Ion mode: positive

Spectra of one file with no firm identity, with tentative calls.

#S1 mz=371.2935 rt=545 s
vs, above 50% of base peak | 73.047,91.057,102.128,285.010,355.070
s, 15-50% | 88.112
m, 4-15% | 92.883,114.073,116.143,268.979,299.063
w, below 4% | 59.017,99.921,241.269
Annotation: Likely siloxane background ion. Estimated probability 0.95.

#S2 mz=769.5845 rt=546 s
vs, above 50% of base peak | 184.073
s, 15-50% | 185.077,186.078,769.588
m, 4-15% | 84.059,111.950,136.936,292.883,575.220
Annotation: A weak lead: SM 38:4;O3, C43H81N2O7P, [M+H]+. Estimated probability 0.59.
Peak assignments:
  184.073 C5H15NO4P+
  769.588 C43H82N2O7P+ (precursor)

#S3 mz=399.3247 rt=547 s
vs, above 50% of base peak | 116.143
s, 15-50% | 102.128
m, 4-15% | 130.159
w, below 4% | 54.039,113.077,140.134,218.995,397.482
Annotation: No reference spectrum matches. No formula scored well. Fragments with one fitting formula: 130.159 C8H20N+, 116.143 C7H18N+, 102.128 C6H16N+.

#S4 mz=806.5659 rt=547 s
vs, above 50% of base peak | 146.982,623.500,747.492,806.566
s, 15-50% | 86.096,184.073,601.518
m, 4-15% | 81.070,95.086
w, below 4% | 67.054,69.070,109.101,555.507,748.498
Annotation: Likely the lipid PC 36:3 (C44H82NO8P, [M+Na]+). Estimated probability 0.84.
Peak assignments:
  81.070 C6H9+
  86.096 C5H12N+
  95.086 C7H11+
  146.982 C2H5NaO4P+
  747.492 C41H73NaO8P+ (C3H9N lost)
  806.566 C44H82NNaO8P+ (precursor)

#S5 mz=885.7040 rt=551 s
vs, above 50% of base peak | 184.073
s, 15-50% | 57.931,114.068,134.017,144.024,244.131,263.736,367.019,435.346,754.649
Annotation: Likely the lipid PC 42:3 (C50H94NO8P, [M+NH4]+). Estimated probability 0.81.
Peak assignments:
  184.073 C5H15NO4P+
  244.131 C8H23NO5P+
  435.346 C27H47O4+
  754.649 C45H89NO5P+

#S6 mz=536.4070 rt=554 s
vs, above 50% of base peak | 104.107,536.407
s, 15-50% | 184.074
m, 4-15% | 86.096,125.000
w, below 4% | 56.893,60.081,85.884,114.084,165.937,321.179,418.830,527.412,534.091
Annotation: Likely the lipid LPC O-20:1 (C28H58NO6P, [M+H]+). Estimated probability 0.86.
Peak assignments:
  86.096 C5H12N+
  104.107 C5H14NO+
  125.000 C2H6O4P+
  184.074 C5H15NO4P+
  536.407 C28H59NO6P+ (precursor)

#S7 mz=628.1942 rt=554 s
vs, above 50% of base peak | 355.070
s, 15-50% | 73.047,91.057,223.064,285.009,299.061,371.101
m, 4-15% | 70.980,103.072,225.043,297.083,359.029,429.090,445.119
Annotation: Likely siloxane background ion. Estimated probability 0.95.

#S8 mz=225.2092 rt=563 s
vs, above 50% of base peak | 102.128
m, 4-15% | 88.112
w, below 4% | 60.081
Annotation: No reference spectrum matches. No formula scored well. Fragments with one fitting formula: 102.128 C6H16N+, 88.112 C5H14N+.

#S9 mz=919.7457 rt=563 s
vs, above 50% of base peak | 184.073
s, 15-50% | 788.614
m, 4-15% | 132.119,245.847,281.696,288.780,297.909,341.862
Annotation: Likely the lipid PS O-45:1 (C51H100NO9P, [M+NH4]+). Estimated probability 0.81.
Peak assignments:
  184.073 C5H15NO4P+

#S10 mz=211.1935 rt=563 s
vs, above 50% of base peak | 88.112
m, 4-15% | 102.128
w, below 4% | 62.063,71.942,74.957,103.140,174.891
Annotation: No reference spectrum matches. No formula scored well. Fragments with one fitting formula: 102.128 C6H16N+, 88.112 C5H14N+.

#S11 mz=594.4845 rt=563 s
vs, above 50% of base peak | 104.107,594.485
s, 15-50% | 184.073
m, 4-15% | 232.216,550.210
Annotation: Likely the lipid LPC O-24:0 (C32H68NO6P, [M+H]+). Estimated probability 0.78.
Peak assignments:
  104.107 C5H14NO+
  184.073 C5H15NO4P+
  594.485 C32H69NO6P+ (precursor)

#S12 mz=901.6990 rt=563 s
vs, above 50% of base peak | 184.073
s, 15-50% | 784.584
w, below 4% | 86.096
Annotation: Likely the lipid PC 42:3;O (C50H94NO9P, [M+NH4]+). Estimated probability 0.74.
Peak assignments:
  184.073 C5H15NO4P+
  784.584 C44H83NO8P+

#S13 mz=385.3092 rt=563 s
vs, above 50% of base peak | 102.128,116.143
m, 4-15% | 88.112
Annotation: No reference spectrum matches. No formula scored well. Fragments with one fitting formula: 116.143 C7H18N+, 102.128 C6H16N+.

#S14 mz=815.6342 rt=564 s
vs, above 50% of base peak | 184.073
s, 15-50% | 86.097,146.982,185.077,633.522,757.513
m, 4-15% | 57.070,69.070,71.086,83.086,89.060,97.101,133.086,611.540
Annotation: [M+H]+ of PC 38:2, C46H88NO8P. The selected precursor is its M+1 isotope peak. Estimated probability 0.92.

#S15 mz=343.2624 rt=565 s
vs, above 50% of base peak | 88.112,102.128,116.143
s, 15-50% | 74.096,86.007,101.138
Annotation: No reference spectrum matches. No formula scored well. Fragments with one fitting formula: 116.143 C7H18N+, 102.128 C6H16N+, 88.112 C5H14N+, 74.096 C4H12N+.

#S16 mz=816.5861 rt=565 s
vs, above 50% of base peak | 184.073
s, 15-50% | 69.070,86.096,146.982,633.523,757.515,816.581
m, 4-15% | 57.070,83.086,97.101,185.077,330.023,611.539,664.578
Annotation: Ion formula probably C46H84NNaO7P+. Estimated probability 0.57.
Peak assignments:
  57.070 C4H9+
  69.070 C5H9+
  83.086 C6H11+
  86.096 C5H12N+
  97.101 C7H13+
  146.982 C2H5NaO4P+
  757.515 C43H75NaO7P+ (C3H9N lost)
  816.581 C46H84NNaO7P+ (precursor)

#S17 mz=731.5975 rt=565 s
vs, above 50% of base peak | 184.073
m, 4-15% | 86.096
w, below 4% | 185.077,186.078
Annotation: A weak lead: SM 36:2;O2, C41H81N2O6P, [M+H]+. The selected precursor is its M+2 isotope peak. Estimated probability 0.55.

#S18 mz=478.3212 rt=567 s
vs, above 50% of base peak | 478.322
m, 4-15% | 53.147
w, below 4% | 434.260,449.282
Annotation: C33H40N3+; most likely C33H39N3 as [M+H]+. No structure assigned.

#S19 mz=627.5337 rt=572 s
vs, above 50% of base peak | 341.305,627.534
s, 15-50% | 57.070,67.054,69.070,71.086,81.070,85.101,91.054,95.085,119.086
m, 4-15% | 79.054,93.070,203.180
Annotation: Ion formula probably C41H71O4+. Estimated probability 0.51.
Peak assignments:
  57.070 C4H9+
  67.054 C5H7+
  69.070 C5H9+
  71.086 C5H11+
  79.054 C6H7+
  81.070 C6H9+
  85.101 C6H13+
  91.054 C7H7+
  93.070 C7H9+
  95.085 C7H11+
  119.086 C9H11+
  203.180 C15H23+
  341.305 C21H41O3+
  627.534 C41H71O4+ (precursor)

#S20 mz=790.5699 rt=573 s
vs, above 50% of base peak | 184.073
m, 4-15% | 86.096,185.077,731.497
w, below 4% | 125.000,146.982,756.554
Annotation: Ion formula probably C44H82NNaO7P+. Estimated probability 0.74.
Peak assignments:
  86.096 C5H12N+
  731.497 C41H73NaO7P+ (C3H9N lost)

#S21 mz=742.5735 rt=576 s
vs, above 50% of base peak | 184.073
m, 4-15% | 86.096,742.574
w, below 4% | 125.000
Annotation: Likely the lipid PC O-34:3 (C42H80NO7P, [M+H]+). Estimated probability 0.86.
Peak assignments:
  86.096 C5H12N+
  184.073 C5H15NO4P+
  742.574 C42H81NO7P+ (precursor)

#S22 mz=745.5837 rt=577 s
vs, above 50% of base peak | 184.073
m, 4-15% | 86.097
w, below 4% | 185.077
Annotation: C41H82N2O7P+; most likely C41H81N2O7P as [M+H]+. No structure assigned. Estimated probability 0.79.
Peak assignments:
  86.097 C5H12N+
  184.073 C5H15NO4P+

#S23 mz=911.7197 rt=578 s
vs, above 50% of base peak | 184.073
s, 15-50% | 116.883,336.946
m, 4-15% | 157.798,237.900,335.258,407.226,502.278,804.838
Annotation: Likely the lipid PC 44:4 (C52H96NO8P, [M+NH4]+). Estimated probability 0.72.
Peak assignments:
  184.073 C5H15NO4P+
  335.258 C21H35O3+

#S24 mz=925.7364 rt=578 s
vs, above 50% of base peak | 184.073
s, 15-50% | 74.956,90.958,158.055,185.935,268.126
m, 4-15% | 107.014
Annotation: C53H102N2O8P+; most likely C53H98NO8P as [M+NH4]+. No structure assigned. Class: Glycerophospholipids. Estimated probability 0.81.
Peak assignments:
  90.958 CO3P+
  184.073 C5H15NO4P+

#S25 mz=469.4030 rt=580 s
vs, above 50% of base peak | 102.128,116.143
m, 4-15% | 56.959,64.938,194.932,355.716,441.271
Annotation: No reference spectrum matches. No formula scored well. Fragments with one fitting formula: 116.143 C7H18N+, 102.128 C6H16N+.

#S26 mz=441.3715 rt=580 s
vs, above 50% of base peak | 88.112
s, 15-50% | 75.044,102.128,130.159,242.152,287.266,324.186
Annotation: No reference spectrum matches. No formula scored well. Fragments with one fitting formula: 130.159 C8H20N+, 102.128 C6H16N+, 88.112 C5H14N+, 75.044 C3H7O2+.

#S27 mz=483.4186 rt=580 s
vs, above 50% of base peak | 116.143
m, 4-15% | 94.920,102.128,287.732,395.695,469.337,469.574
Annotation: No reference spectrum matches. No formula scored well. Fragments with one fitting formula: 116.143 C7H18N+, 102.128 C6H16N+.

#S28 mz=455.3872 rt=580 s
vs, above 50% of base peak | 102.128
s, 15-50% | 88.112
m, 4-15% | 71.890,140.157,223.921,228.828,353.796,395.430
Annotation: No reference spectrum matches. No formula scored well. Fragments with one fitting formula: 102.128 C6H16N+, 88.112 C5H14N+.

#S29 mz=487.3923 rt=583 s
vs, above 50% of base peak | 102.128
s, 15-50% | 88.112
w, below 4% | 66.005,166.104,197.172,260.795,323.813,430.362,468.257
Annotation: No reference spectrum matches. Tentative formulas, best first: C27H55N2O3S+ (56% of fragment height). Fragments with one fitting formula: 102.128 C6H16N+, 88.112 C5H14N+.
